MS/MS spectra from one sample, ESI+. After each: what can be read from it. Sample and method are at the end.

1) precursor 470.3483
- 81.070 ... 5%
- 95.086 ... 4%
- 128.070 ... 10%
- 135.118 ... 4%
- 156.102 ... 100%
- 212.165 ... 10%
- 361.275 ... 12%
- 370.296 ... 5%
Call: Small ions: 156.102 C8H14NO2+, 128.070 C6H10NO2+, 81.070 C6H9+. tR 11.4 min.

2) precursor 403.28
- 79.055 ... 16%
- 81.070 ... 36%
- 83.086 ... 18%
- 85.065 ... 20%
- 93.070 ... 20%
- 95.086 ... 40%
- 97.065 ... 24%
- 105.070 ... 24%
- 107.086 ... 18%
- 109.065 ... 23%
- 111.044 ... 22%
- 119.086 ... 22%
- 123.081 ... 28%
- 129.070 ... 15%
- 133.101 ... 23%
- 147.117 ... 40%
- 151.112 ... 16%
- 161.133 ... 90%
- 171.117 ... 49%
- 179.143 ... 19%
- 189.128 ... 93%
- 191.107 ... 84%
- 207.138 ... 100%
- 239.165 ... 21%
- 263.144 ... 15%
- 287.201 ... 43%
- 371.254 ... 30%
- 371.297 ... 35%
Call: Small ions: 171.117 C13H15+, 161.133 C12H17+, 151.112 C10H15O+, 147.117 C11H15+, 133.101 C10H13+, 129.070 C10H9+, 123.081 C8H11O+, 119.086 C9H11+, 111.044 C6H7O2+, 109.065 C7H9O+, 107.086 C8H11+, 105.070 C8H9+, 97.065 C6H9O+, 95.086 C7H11+, 93.070 C7H9+, 85.065 C5H9O+, 83.086 C6H11+, 81.070 C6H9+, 79.055 C6H7+. tR 11.6 min.

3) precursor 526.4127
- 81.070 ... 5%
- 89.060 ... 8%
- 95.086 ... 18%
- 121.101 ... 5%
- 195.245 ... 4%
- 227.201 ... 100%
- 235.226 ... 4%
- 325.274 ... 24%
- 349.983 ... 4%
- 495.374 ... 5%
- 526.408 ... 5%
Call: Small ions: 95.086 C7H11+, 89.060 C4H9O2+, 81.070 C6H9+. tR 11.9 min.

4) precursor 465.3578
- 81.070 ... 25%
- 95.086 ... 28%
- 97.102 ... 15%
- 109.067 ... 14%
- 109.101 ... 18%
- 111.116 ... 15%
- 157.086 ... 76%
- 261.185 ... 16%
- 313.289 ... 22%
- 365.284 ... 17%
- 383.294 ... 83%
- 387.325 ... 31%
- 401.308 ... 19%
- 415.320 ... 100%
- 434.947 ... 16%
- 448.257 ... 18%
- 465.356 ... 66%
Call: Small ions: 157.086 C8H13O3+, 109.101 C8H13+, 95.086 C7H11+, 81.070 C6H9+. tR 12.5 min.

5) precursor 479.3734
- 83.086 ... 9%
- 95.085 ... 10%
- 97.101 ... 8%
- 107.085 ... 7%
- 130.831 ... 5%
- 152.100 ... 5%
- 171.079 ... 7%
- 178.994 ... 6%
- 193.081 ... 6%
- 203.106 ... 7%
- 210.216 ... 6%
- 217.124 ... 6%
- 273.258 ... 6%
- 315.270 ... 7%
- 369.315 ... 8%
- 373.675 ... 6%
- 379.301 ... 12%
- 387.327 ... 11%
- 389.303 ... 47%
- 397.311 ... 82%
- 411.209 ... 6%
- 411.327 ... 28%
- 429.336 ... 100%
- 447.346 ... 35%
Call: Small ions: 97.101 C7H13+, 95.085 C7H11+, 83.086 C6H11+. tR 12.7 min.

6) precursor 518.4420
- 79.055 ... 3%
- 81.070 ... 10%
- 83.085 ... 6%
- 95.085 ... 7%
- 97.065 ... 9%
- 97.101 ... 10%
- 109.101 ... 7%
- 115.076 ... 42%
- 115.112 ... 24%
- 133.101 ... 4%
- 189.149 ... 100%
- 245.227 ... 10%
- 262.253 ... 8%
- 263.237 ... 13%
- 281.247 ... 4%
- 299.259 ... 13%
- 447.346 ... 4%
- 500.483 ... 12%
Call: Small ions: 115.112 C7H15O+, 115.076 C6H11O2+, 109.101 C8H13+, 97.101 C7H13+, 97.065 C6H9O+, 95.085 C7H11+, 83.085 C6H11+, 81.070 C6H9+. tR 12.7 min.

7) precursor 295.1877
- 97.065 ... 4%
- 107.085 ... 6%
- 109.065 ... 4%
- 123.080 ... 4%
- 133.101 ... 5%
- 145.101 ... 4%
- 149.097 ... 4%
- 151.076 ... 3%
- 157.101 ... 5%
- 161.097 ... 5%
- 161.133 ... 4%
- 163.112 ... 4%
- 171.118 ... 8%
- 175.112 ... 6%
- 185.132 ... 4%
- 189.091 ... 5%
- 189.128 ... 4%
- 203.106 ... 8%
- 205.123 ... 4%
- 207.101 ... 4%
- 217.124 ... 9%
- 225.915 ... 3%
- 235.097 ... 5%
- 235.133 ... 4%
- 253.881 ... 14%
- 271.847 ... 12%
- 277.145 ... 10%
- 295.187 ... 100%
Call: Small ions: 97.065 C6H9O+. tR 13.6 min.

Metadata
Source given for the study: environmental samples
Acquired on: Q Exactive
Material: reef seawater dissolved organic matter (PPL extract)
Setting: coral reef, Moorea
Extract: solid-phase extraction (PPL)
Title: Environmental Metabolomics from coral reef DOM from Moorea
